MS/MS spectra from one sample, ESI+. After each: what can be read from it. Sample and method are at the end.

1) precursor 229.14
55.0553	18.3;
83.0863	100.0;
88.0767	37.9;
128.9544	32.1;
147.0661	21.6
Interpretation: No annotation. It comes off at 1965 s.

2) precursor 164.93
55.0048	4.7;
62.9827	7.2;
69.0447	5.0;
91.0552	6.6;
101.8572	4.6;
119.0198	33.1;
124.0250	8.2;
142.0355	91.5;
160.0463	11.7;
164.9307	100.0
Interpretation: No annotation. It comes off at 1987 s.

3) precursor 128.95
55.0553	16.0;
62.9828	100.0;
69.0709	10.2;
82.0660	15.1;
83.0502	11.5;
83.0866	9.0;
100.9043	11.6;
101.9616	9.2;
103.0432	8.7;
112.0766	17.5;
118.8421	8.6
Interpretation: Unknown. It comes off at 1985 s.

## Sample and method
Sample origin: Rhodospirillales_bacterium
Mass spectrometer: Q Exactive
Study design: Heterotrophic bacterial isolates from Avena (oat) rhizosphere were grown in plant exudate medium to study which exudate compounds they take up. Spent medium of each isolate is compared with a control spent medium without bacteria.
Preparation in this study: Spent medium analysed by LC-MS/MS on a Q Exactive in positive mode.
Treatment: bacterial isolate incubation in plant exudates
Strain: URHD0017
Material: spent medium
Method: Q Exactive, positive mode, LC-MS/MS
Title: Avena isolates exudates uptake
